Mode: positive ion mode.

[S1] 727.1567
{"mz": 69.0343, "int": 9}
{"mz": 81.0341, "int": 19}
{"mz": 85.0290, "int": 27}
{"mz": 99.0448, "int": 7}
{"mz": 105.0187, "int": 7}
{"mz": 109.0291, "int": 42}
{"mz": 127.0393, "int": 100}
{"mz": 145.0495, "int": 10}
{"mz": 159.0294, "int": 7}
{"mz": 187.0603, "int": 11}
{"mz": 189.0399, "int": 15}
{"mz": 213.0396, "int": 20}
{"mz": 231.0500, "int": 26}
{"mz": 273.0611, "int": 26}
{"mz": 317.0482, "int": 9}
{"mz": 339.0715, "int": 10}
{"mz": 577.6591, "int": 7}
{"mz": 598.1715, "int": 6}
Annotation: By mass alone: 127.0393 C6H7O3+, 109.0291 C6H5O2+, 105.0187 C3H5O4+, 99.0448 C5H7O2+, 85.0290 C4H5O2+, 81.0341 C5H5O+, 69.0343 C4H5O+. Formula: undetermined. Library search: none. Observed at 5.5 min.

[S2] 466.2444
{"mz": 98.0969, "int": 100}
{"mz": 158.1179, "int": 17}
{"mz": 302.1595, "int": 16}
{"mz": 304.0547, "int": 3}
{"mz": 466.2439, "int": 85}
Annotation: Tentative formulas, best first: C24H36NO8+ (67% of fragment height). Under C24H36NO8+: fragment formulas: 302.1595 C14H24NO6+, 158.1179 C8H16NO2+. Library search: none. Observed at 4.7 min.

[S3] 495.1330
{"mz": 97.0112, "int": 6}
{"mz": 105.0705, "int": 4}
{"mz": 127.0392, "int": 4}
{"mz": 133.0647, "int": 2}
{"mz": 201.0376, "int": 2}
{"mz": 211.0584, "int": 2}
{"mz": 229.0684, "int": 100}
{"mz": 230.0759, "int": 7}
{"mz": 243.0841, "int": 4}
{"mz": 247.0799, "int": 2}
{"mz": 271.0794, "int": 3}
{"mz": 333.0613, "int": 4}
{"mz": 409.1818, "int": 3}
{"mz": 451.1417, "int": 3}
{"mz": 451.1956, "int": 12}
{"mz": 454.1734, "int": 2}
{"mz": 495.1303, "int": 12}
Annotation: Tentative formulas, best first: C23H27O10S+ (82% of fragment height). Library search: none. Observed at 4.8 min.

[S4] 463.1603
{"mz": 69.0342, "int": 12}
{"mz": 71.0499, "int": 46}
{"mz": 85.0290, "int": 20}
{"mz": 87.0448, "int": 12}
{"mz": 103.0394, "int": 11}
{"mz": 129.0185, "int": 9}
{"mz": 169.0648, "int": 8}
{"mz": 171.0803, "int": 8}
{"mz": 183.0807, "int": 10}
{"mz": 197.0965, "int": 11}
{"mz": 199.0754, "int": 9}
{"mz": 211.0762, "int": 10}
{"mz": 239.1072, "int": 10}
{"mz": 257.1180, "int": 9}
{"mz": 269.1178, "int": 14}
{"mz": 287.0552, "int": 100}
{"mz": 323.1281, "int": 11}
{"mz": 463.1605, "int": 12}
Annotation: Best ion formula, uncertain: C23H27O10+. Observed at 5.4 min.
Assigned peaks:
  69.0342 = C4H5O+
  71.0499 = C4H7O+
  85.0290 = C4H5O2+
  87.0448 = C4H7O2+
  103.0394 = C4H7O3+
  129.0185 = C5H5O4+
  169.0648 = C12H9O+
  171.0803 = C12H11O+
  183.0807 = C13H11O+
  197.0965 = C14H13O+
  199.0754 = C13H11O2+
  211.0762 = C14H11O2+
  239.1072 = C16H15O2+
  257.1180 = C16H17O3+
  269.1178 = C17H17O3+
  287.0552 = C15H11O6+
  323.1281 = C20H19O4+
  463.1605 = C23H27O10+ (precursor)

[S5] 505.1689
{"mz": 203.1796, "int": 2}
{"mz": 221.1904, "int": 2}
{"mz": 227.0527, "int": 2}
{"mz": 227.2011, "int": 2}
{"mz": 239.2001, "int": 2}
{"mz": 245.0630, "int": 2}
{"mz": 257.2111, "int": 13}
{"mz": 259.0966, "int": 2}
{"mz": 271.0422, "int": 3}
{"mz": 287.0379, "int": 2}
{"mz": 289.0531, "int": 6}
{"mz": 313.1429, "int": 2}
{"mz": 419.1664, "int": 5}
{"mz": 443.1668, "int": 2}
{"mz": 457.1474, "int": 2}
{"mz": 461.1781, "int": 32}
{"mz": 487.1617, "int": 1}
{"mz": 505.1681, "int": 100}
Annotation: Likely formula C23H30O11 ([M+Na]+, ion C23H30NaO11+). Observed at 4.9 min.
Assigned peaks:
  203.1796 = C15H23+
  221.1904 = C15H25O+
  227.0527 = C8H12NaO6+
  239.2001 = C15H27O2+
  245.0630 = C8H14NaO7+
  259.0966 = C15H15O4+
  271.0422 = C9H12NaO8+
  287.0379 = C9H12NaO9+
  289.0531 = C9H14NaO9+
  419.1664 = C20H28NaO8+
  443.1668 = C22H28NaO8+
  457.1474 = C22H26NaO9+
  461.1781 = C22H30NaO9+
  505.1681 = C23H30NaO11+ (precursor)

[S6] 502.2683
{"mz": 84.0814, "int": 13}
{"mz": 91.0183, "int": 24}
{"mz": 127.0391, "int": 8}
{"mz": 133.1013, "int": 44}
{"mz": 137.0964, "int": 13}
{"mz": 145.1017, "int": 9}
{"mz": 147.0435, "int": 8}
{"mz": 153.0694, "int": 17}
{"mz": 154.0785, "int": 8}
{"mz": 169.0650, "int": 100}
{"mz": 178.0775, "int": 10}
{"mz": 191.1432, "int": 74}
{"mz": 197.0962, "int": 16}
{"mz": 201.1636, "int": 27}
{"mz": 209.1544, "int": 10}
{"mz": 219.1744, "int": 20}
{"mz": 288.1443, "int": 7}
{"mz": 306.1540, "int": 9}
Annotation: By mass alone: 145.1017 C11H13+, 137.0964 C9H13O+, 133.1013 C10H13+, 84.0814 C5H10N+. Tentative formulas, best first: C21H44NO10S+ (97% of fragment height). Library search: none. Observed at 5.2 min.

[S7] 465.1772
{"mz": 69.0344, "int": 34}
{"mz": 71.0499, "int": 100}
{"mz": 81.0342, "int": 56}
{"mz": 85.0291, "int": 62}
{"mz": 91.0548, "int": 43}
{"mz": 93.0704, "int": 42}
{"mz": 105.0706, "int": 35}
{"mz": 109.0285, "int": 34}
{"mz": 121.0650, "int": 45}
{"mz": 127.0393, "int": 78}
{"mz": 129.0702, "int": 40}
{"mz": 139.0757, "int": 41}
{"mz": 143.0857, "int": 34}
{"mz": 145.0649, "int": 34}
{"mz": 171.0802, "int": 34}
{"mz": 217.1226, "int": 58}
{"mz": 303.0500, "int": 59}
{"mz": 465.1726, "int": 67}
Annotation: By mass alone: 143.0857 C11H11+, 129.0702 C10H9+, 127.0393 C6H7O3+, 121.0650 C8H9O+, 105.0706 C8H9+, 93.0704 C7H9+, 91.0548 C7H7+, 85.0291 C4H5O2+, 81.0342 C5H5O+, 71.0499 C4H7O+, 69.0344 C4H5O+. Tentative formulas, best first: C24H25N4O6+ (100% of fragment height); C23H29O10+ (100% of fragment height). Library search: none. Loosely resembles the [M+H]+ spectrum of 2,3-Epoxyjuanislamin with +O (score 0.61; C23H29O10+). Observed at 4.9 min.

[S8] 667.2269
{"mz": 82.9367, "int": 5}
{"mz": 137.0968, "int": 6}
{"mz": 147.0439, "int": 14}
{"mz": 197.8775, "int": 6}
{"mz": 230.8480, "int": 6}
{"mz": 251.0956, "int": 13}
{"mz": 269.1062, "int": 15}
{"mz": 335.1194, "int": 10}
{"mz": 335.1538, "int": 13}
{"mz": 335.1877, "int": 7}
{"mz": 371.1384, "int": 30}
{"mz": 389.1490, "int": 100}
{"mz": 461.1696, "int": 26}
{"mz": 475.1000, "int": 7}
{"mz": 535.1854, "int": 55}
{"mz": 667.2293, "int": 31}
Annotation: Neutral losses: C5H8O4 to 535.1854. By mass alone: 137.0968 C9H13O+. Formula: undetermined. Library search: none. Observed at 4.5 min.

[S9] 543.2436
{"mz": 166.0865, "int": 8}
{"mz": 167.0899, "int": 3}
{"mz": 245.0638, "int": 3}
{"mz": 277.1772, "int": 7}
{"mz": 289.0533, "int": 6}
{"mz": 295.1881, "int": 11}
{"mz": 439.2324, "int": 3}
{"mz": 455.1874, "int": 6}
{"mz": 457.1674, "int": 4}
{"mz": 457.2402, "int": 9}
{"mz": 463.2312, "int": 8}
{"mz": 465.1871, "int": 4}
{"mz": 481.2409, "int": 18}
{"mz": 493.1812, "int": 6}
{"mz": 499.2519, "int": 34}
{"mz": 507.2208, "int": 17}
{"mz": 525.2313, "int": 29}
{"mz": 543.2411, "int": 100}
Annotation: Likely formula C24H40O12 ([M+Na]+, ion C24H40NaO12+). Observed at 4.8 min.
Assigned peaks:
  245.0638 = C8H14NaO7+
  277.1772 = C15H26NaO3+
  289.0533 = C9H14NaO9+
  295.1881 = C15H28NaO4+
  455.1874 = C20H32NaO10+
  457.1674 = C19H30NaO11+
  457.2402 = C21H38NaO9+
  463.2312 = C23H36NaO8+
  481.2409 = C23H38NaO9+
  499.2519 = C23H40NaO10+
  525.2313 = C24H38NaO11+
  543.2411 = C24H40NaO12+ (precursor)

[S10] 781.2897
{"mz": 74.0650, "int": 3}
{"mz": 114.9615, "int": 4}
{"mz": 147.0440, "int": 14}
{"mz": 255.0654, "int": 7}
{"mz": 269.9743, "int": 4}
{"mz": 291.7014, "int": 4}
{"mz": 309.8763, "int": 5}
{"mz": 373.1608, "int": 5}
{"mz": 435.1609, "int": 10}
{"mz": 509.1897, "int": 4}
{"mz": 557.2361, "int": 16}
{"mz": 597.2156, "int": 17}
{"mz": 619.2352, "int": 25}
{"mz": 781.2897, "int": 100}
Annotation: Likely formula C35H50O18 ([M+Na]+, ion C35H50NaO18+). Observed at 4.7 min.
Assigned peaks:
  147.0440 = C9H7O2+
  255.0654 = C15H11O4+
  373.1608 = C28H21O+
  509.1897 = C21H33O14+
  557.2361 = C28H38NaO10+
  597.2156 = C26H38NaO14+
  619.2352 = C29H40NaO13+
  781.2897 = C35H50NaO18+ (precursor)

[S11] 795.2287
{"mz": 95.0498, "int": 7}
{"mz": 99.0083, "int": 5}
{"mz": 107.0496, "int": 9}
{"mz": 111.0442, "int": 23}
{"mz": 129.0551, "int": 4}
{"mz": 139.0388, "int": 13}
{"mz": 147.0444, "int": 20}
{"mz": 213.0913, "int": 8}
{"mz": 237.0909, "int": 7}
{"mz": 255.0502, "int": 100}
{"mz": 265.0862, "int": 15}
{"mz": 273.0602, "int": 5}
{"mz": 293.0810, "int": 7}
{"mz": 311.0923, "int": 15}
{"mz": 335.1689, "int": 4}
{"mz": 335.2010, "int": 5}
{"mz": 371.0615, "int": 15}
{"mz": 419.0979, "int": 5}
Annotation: By mass alone: 107.0496 C7H7O+, 95.0498 C6H7O+. Formula: undetermined. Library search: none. Observed at 5.4 min.

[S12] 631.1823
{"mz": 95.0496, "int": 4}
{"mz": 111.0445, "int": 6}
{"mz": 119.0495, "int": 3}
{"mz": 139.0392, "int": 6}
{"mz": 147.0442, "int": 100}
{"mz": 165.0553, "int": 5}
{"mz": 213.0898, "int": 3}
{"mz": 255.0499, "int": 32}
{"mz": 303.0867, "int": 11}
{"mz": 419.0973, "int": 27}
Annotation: Best ion formula, uncertain: C34H31O12+. Observed at 4.8 min.
Chance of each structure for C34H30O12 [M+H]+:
  O=C(C=Cc1ccc(O)cc1)OC1CC(O)(C(=O)O)CC(OC(=O)C=Cc2ccc(O)cc2)C1OC(=O)C=Cc1ccc(O)cc1: 19%
  not listed: 81%
Assigned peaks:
  111.0445 = C6H7O2+
  139.0392 = C7H7O3+
  147.0442 = C9H7O2+
  165.0553 = C9H9O3+
  255.0499 = C11H11O7+
  303.0867 = C16H15O6+
  419.0973 = C20H19O10+

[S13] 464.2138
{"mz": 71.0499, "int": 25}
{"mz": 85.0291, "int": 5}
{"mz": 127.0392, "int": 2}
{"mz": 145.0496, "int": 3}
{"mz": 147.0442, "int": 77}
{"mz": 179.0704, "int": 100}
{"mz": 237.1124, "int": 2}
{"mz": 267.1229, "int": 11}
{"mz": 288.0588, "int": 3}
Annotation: Best ion formula, uncertain: C20H34NO11+. Observed at 4.8 min.
Assigned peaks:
  71.0499 = C4H7O+
  85.0291 = C4H5O2+
  147.0442 = C9H7O2+
  179.0704 = C10H11O3+
  267.1229 = C14H19O5+

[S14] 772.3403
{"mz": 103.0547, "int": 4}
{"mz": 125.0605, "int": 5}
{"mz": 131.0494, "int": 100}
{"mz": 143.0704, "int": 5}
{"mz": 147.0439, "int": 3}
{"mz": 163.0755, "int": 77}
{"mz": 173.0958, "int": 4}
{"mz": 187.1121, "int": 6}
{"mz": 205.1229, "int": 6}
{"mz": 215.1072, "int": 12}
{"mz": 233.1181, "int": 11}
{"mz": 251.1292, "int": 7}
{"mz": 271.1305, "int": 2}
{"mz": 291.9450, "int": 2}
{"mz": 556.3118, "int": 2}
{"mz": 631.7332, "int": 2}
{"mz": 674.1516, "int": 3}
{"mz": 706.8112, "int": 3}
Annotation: Best ion formula, uncertain: C36H54NO17+. This ion alone may not settle the call. Observed at 5.0 min.
Assigned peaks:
  103.0547 = C8H7+
  125.0605 = C7H9O2+
  131.0494 = C9H7O+
  143.0704 = C7H11O3+
  163.0755 = C10H11O2+
  187.1121 = C13H15O+
  205.1229 = C13H17O2+
  215.1072 = C14H15O2+
  233.1181 = C14H17O3+
  251.1292 = C14H19O4+

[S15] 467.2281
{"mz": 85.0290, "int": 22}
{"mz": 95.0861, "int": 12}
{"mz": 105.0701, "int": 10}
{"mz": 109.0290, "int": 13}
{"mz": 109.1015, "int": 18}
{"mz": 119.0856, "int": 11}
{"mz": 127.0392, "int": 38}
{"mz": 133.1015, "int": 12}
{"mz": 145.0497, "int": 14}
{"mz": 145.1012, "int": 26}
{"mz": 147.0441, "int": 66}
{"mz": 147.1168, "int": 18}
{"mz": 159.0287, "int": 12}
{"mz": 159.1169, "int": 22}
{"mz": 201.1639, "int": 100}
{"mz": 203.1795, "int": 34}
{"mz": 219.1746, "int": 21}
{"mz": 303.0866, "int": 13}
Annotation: Best ion formula, uncertain: C24H35O9+. A better scan would help confirm this. Observed at 5.1 min.
Assigned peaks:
  85.0290 = C4H5O2+
  95.0861 = C7H11+
  105.0701 = C8H9+
  109.0290 = C6H5O2+
  109.1015 = C8H13+
  119.0856 = C9H11+
  127.0392 = C6H7O3+
  133.1015 = C10H13+
  145.0497 = C6H9O4+
  145.1012 = C11H13+
  147.0441 = C9H7O2+
  147.1168 = C11H15+
  159.0287 = C6H7O5+
  159.1169 = C12H15+
  201.1639 = C15H21+
  203.1795 = C15H23+
  219.1746 = C15H23O+

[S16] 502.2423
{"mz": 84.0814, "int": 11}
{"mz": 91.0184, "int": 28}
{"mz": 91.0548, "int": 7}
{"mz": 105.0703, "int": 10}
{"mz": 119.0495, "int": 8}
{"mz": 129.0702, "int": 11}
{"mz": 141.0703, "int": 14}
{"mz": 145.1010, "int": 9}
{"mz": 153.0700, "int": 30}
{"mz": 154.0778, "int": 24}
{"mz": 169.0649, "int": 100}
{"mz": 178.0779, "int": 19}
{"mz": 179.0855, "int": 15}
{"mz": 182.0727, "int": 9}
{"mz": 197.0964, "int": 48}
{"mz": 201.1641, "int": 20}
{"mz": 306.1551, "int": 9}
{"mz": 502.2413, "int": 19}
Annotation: Best ion formula, uncertain: C25H37NNaO8+. This ion alone may not settle the call. Observed at 5.3 min.
Assigned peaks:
  84.0814 = C5H10N+
  91.0548 = C7H7+
  105.0703 = C8H9+
  119.0495 = C8H7O+
  129.0702 = C10H9+
  141.0703 = C11H9+
  145.1010 = C11H13+
  153.0700 = C12H9+
  154.0778 = C12H10+•
  169.0649 = C12H9O+
  178.0779 = C14H10+•
  179.0855 = C14H11+
  197.0964 = C14H13O+
  201.1641 = C15H21+
  306.1551 = C13H24NO7+
  502.2413 = C25H37NNaO8+ (precursor)

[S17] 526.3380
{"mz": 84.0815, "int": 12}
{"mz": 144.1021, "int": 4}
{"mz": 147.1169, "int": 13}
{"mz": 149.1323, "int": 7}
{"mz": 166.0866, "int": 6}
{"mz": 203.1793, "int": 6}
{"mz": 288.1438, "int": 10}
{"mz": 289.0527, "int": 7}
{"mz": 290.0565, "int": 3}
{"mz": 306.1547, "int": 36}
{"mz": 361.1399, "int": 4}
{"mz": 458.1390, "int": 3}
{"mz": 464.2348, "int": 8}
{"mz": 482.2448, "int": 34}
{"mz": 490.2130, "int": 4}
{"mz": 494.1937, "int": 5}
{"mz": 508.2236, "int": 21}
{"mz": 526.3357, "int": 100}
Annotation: Best ion formula, uncertain: C28H48NO8+. A better scan would help confirm this. Observed at 5.1 min.
Assigned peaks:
  84.0815 = C5H10N+
  144.1021 = C7H14NO2+
  147.1169 = C11H15+
  149.1323 = C11H17+
  166.0866 = C9H12NO2+
  203.1793 = C15H23+
  288.1438 = C13H22NO6+
  306.1547 = C13H24NO7+
  526.3357 = C28H48NO8+ (precursor)

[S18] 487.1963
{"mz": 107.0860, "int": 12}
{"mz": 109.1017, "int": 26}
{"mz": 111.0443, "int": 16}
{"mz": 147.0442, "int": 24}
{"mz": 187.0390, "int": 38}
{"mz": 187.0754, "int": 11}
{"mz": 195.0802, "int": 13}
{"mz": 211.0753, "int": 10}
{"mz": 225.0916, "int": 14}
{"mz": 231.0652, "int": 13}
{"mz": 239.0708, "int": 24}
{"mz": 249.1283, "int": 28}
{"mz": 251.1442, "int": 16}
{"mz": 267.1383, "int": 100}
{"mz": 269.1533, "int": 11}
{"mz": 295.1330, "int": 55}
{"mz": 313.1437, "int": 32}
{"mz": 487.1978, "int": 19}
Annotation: Best ion formula, uncertain: C26H31O9+. A better scan would help confirm this. Observed at 5.0 min.
Assigned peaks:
  107.0860 = C8H11+
  109.1017 = C8H13+
  111.0443 = C6H7O2+
  147.0442 = C9H7O2+
  187.0390 = C11H7O3+
  187.0754 = C12H11O2+
  195.0802 = C14H11O+
  211.0753 = C14H11O2+
  225.0916 = C15H13O2+
  231.0652 = C13H11O4+
  239.0708 = C15H11O3+
  249.1283 = C18H17O+
  251.1442 = C18H19O+
  267.1383 = C18H19O2+
  269.1533 = C18H21O2+
  295.1330 = C19H19O3+
  313.1437 = C19H21O4+
  487.1978 = C26H31O9+ (precursor)

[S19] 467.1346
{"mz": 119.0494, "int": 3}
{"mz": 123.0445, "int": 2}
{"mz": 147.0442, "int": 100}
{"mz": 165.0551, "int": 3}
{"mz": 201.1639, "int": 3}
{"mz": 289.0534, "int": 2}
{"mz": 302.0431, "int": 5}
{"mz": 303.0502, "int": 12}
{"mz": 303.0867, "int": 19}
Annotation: Best ion formula, uncertain: C25H23O9+. Observed at 4.9 min.
Assigned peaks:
  147.0442 = C9H7O2+
  303.0502 = C15H11O7+
  303.0867 = C16H15O6+

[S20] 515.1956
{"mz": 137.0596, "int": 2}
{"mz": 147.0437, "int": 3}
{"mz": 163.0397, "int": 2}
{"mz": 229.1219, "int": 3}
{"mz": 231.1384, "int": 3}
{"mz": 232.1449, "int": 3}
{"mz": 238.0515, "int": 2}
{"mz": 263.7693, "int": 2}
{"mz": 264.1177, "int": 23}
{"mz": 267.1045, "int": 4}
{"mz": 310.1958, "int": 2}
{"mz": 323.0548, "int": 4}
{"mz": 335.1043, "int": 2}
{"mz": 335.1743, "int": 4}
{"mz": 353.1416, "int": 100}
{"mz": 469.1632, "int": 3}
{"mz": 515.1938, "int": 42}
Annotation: Neutral losses: C6H10O5 to 353.1416. Tentative formulas, best first: C25H31N4O6S+ (92% of fragment height). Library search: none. Observed at 4.9 min.

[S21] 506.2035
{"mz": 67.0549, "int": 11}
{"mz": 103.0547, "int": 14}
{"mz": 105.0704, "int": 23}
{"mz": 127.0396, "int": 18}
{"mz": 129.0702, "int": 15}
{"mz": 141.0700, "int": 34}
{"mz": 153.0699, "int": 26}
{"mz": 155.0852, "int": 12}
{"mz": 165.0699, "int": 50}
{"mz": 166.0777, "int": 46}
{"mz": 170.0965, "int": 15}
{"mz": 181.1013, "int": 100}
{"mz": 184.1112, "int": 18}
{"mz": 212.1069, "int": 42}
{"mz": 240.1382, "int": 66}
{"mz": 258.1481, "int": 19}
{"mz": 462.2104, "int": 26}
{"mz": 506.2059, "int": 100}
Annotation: Best ion formula, uncertain: C25H32NO10+. This ion alone may not settle the call. Observed at 4.9 min.
Assigned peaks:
  67.0549 = C5H7+
  103.0547 = C8H7+
  105.0704 = C8H9+
  127.0396 = C6H7O3+
  129.0702 = C10H9+
  141.0700 = C11H9+
  153.0699 = C12H9+
  155.0852 = C12H11+
  165.0699 = C13H9+
  166.0777 = C13H10+•
  170.0965 = C12H12N+
  181.1013 = C14H13+
  212.1069 = C14H14NO+
  240.1382 = C16H18NO+
  258.1481 = C16H20NO2+
  506.2059 = C25H32NO10+ (precursor)

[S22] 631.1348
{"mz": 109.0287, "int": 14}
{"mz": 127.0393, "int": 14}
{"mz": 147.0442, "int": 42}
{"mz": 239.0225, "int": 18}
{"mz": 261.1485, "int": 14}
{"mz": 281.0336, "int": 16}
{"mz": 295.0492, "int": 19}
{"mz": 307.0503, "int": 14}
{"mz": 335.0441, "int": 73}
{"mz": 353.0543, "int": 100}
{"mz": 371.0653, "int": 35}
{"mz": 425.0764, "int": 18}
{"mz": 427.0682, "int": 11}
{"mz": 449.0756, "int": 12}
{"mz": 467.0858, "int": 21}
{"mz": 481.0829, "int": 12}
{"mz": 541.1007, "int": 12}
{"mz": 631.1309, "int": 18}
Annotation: By mass alone: 127.0393 C6H7O3+, 109.0287 C6H5O2+. Formula: undetermined. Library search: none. Observed at 4.5 min.

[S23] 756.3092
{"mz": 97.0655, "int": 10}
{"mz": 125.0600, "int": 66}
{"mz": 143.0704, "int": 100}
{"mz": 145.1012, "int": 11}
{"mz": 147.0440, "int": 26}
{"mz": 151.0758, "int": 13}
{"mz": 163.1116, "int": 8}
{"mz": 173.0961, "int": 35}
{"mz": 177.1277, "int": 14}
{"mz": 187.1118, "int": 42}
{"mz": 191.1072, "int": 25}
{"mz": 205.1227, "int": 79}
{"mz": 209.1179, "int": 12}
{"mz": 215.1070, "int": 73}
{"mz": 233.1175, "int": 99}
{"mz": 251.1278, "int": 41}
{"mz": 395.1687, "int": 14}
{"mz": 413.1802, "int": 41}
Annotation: Likely formula C35H46O17 ([M+NH4]+, ion C35H50NO17+). Observed at 5.0 min.
Assigned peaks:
  97.0655 = C6H9O+
  125.0600 = C7H9O2+
  143.0704 = C7H11O3+
  145.1012 = C11H13+
  147.0440 = C9H7O2+
  151.0758 = C9H11O2+
  163.1116 = C11H15O+
  173.0961 = C12H13O+
  177.1277 = C12H17O+
  187.1118 = C13H15O+
  191.1072 = C12H15O2+
  205.1227 = C13H17O2+
  209.1179 = C12H17O3+
  215.1070 = C14H15O2+
  233.1175 = C14H17O3+
  251.1278 = C14H19O4+
  395.1687 = C30H21N+•
  413.1802 = C20H29O9+

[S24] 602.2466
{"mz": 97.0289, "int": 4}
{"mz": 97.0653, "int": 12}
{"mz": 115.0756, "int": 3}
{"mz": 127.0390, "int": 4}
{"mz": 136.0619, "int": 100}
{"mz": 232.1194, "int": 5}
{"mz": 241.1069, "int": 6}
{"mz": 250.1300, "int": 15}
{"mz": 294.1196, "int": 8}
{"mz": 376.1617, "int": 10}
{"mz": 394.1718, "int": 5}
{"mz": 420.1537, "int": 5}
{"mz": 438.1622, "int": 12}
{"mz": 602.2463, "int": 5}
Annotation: Best ion formula, uncertain: C27H40NO14+. A better scan would help confirm this. Much of the strong signal is not assigned to this ion. Observed at 5.2 min.

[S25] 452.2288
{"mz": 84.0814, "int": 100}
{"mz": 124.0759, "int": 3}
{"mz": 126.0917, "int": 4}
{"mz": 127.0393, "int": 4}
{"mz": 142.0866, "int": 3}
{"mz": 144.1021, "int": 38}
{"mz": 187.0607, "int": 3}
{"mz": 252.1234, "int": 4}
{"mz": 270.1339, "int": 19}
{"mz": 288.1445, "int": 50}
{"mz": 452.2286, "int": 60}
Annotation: Likely formula C23H33NO8 ([M+H]+, ion C23H34NO8+). Observed at 4.7 min.
Assigned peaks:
  84.0814 = C5H10N+
  127.0393 = C6H7O3+
  144.1021 = C7H14NO2+
  270.1339 = C13H20NO5+
  288.1445 = C13H22NO6+
  452.2286 = C23H34NO8+ (precursor)

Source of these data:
Species: Coreopsis lanceolata
Instrument: Orbitrap Fusion
Sample: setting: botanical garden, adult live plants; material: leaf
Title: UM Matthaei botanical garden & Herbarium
